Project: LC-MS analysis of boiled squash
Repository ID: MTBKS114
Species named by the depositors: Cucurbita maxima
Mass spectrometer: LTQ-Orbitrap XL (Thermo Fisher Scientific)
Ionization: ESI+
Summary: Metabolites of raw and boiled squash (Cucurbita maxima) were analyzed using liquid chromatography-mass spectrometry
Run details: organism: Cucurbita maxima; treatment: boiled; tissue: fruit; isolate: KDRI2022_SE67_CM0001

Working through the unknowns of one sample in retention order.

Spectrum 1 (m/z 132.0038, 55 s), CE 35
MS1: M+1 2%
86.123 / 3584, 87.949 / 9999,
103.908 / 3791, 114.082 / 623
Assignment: Likely inorganic or metal-containing ion. This scan alone may not settle the call. Confidence 0.78.

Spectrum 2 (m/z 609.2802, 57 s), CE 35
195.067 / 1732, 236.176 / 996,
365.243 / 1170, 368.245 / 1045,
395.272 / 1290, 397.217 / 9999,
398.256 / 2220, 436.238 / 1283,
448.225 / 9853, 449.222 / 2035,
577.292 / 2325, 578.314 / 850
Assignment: Tentatively Reserpine, COC(=O)C1C2CC3c4[nH]c5cc(OC)ccc5c4CCN3CC2CC(OC(=O)c2cc(OC)c(OC)c(OC)c2)C1OC (C33H40N2O9, [M+H]+). Confidence 0.56.
Possible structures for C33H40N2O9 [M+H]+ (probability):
Reserpine, COC(=O)C1C2CC3c4[nH]c5cc(OC)ccc5c4CCN3CC2CC(OC(=O)c2cc(OC)c(OC)c(OC)c2)C1OC, p=0.56
Methoserpidine, COC(=O)C1C2CC3c4[nH]c5ccc(OC)cc5c4CCN3CC2CC(OC(=O)c2cc(OC)c(OC)c(OC)c2)C1OC, p=0.18
not listed, p=0.26
Assigned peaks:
195.067 = C10H11O4+
365.243 = C20H33N2O4+
449.222 = C30H29N2O2+

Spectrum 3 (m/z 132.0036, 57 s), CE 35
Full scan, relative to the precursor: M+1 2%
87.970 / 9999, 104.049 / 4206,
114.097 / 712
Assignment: Likely inorganic or metal-containing ion. This scan alone may not settle the call. Confidence 0.78.

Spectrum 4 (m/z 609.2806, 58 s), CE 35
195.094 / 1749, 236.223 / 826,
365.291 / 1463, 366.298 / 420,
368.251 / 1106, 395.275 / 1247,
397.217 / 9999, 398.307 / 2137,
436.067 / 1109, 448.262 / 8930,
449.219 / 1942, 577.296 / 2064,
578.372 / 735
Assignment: Tentatively Reserpine, COC(=O)C1C2CC3c4[nH]c5cc(OC)ccc5c4CCN3CC2CC(OC(=O)c2cc(OC)c(OC)c(OC)c2)C1OC (C33H40N2O9, [M+H]+). Likely class: Corynanthean-type alkaloids. Confidence 0.56.
Possible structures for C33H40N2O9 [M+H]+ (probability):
Reserpine, COC(=O)C1C2CC3c4[nH]c5cc(OC)ccc5c4CCN3CC2CC(OC(=O)c2cc(OC)c(OC)c(OC)c2)C1OC, p=0.56
Methoserpidine, COC(=O)C1C2CC3c4[nH]c5ccc(OC)cc5c4CCN3CC2CC(OC(=O)c2cc(OC)c(OC)c(OC)c2)C1OC, p=0.08
not listed, p=0.36
Assigned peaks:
395.275 = C30H35+
448.262 = C32H34NO+

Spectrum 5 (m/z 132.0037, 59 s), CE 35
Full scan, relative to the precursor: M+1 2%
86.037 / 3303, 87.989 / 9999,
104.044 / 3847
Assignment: Likely inorganic or metal-containing ion. This scan alone may not settle the call. Confidence 0.78.

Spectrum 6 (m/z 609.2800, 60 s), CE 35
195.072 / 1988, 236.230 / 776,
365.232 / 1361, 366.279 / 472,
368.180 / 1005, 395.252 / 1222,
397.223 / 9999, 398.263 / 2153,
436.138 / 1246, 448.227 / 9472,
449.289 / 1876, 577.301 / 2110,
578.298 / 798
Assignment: Tentatively Reserpine, COC(=O)C1C2CC3c4[nH]c5cc(OC)ccc5c4CCN3CC2CC(OC(=O)c2cc(OC)c(OC)c(OC)c2)C1OC (C33H40N2O9, [M+H]+). This scan alone may not settle the call. Confidence 0.57.
Possible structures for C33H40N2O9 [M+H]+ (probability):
Reserpine, COC(=O)C1C2CC3c4[nH]c5cc(OC)ccc5c4CCN3CC2CC(OC(=O)c2cc(OC)c(OC)c(OC)c2)C1OC, p=0.57
Methoserpidine, COC(=O)C1C2CC3c4[nH]c5ccc(OC)cc5c4CCN3CC2CC(OC(=O)c2cc(OC)c(OC)c(OC)c2)C1OC, p=0.06
not listed, p=0.37
Assigned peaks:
365.232 = C21H33O5+
366.279 = C25H36NO+
395.252 = C21H35N2O5+
397.223 = C21H33O7+
436.138 = C24H22NO7+
448.227 = C31H30NO2+

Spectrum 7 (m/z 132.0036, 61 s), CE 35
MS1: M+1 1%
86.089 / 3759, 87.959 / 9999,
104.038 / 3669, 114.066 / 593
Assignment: Likely inorganic or metal-containing ion. This scan alone may not settle the call. Confidence 0.77.

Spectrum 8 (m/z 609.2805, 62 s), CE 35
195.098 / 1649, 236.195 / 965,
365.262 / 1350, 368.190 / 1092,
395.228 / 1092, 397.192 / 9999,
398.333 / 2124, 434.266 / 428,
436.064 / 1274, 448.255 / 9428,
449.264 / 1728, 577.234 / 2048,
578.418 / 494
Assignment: Best ion formula, uncertain: C33H41N2O9+. This scan alone may not settle the call.

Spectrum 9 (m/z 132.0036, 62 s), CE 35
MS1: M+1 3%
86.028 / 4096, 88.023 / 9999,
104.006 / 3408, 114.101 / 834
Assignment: Likely inorganic or metal-containing ion. This scan alone may not settle the call. Confidence 0.78.

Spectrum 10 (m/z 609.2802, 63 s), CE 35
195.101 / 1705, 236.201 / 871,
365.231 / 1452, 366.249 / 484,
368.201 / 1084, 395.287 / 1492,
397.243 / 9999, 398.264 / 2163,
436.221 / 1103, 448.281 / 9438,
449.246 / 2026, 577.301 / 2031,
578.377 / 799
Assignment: Best ion formula, uncertain: C33H41N2O9+. This scan alone may not settle the call. Confidence 0.84.
Assigned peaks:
195.101 = C11H15O3+
236.201 = C15H26NO+
368.201 = C26H26NO+
448.281 = C29H38NO3+

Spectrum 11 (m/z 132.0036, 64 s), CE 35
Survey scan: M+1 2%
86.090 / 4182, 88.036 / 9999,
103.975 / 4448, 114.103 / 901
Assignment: Likely inorganic or metal-containing ion. This scan alone may not settle the call. Confidence 0.78.

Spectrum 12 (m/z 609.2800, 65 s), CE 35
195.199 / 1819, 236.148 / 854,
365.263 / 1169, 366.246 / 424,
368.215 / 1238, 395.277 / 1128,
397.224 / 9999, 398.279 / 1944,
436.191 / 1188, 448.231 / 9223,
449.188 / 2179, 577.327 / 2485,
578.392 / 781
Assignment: Best ion formula, uncertain: C33H41N2O9+. This scan alone may not settle the call. Confidence 0.81.
Possible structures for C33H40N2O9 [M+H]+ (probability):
Reserpine, COC(=O)C1C2CC3c4[nH]c5cc(OC)ccc5c4CCN3CC2CC(OC(=O)c2cc(OC)c(OC)c(OC)c2)C1OC, p=0.39
Methoserpidine, COC(=O)C1C2CC3c4[nH]c5ccc(OC)cc5c4CCN3CC2CC(OC(=O)c2cc(OC)c(OC)c(OC)c2)C1OC, p=0.11
not listed, p=0.50
Assigned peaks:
236.148 = C10H22NO5+
449.188 = C22H29N2O8+

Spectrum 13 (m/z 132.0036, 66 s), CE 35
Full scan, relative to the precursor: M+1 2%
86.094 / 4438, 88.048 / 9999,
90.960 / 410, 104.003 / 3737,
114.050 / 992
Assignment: Likely inorganic or metal-containing ion. This scan alone may not settle the call. Confidence 0.78.

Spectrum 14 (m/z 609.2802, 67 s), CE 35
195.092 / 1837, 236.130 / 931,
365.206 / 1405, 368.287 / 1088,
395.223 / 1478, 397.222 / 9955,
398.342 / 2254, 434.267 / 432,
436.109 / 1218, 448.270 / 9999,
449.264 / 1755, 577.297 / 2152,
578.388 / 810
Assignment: Best ion formula, uncertain: C33H41N2O9+. This scan alone may not settle the call.

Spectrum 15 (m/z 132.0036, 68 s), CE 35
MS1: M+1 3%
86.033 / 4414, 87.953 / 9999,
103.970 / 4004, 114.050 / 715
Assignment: Likely inorganic or metal-containing ion. Confidence 0.80.

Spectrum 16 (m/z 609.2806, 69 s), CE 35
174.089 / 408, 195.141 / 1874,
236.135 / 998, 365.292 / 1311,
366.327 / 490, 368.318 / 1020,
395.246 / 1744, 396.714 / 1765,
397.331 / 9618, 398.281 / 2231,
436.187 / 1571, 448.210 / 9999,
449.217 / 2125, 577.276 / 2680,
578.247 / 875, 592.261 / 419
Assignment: Best ion formula, uncertain: C33H41N2O9+. This scan alone may not settle the call.

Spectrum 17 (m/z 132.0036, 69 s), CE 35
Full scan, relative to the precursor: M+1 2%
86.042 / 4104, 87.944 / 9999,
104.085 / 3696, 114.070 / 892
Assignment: Likely inorganic or metal-containing ion. This scan alone may not settle the call. Confidence 0.78.

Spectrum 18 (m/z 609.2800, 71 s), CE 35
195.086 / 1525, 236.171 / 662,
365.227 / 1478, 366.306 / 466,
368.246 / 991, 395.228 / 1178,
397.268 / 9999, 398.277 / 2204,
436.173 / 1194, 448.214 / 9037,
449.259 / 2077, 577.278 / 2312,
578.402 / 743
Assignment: Best ion formula, uncertain: C33H41N2O9+. This scan alone may not settle the call.

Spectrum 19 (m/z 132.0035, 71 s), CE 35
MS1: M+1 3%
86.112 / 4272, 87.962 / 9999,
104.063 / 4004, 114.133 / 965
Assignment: Likely inorganic or metal-containing ion. This scan alone may not settle the call. Confidence 0.77.

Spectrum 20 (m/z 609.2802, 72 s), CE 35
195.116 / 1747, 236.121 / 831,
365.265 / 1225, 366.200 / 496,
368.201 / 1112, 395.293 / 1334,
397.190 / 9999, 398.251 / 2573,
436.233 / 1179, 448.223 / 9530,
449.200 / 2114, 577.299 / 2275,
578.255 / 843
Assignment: Best ion formula, uncertain: C33H41N2O9+. This scan alone may not settle the call. Confidence 0.78.
Possible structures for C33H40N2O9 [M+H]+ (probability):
Reserpine, COC(=O)C1C2CC3c4[nH]c5cc(OC)ccc5c4CCN3CC2CC(OC(=O)c2cc(OC)c(OC)c(OC)c2)C1OC, p=0.40
Methoserpidine, COC(=O)C1C2CC3c4[nH]c5ccc(OC)cc5c4CCN3CC2CC(OC(=O)c2cc(OC)c(OC)c(OC)c2)C1OC, p=0.11
not listed, p=0.49
Assigned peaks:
195.116 = C15H15+
368.201 = C26H26NO+
397.190 = C26H25N2O2+
436.233 = C23H34NO7+

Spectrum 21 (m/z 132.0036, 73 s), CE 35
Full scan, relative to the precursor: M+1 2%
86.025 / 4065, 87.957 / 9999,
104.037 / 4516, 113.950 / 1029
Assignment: Likely inorganic or metal-containing ion. This scan alone may not settle the call. Confidence 0.78.

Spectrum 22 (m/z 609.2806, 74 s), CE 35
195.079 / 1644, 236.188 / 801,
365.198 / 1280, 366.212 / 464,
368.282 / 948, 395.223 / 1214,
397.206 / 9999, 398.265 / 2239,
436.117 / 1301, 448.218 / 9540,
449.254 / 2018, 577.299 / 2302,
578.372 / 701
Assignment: Tentatively Reserpine, COC(=O)C1C2CC3c4[nH]c5cc(OC)ccc5c4CCN3CC2CC(OC(=O)c2cc(OC)c(OC)c(OC)c2)C1OC (C33H40N2O9, [M+H]+). This scan alone may not settle the call. Confidence 0.52.
Possible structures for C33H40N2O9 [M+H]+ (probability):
Reserpine, COC(=O)C1C2CC3c4[nH]c5cc(OC)ccc5c4CCN3CC2CC(OC(=O)c2cc(OC)c(OC)c(OC)c2)C1OC, p=0.52
Methoserpidine, COC(=O)C1C2CC3c4[nH]c5ccc(OC)cc5c4CCN3CC2CC(OC(=O)c2cc(OC)c(OC)c(OC)c2)C1OC, p=0.11
not listed, p=0.37
Assigned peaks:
195.079 = C14H11O+
366.212 = C16H32NO8+
395.223 = C25H31O4+
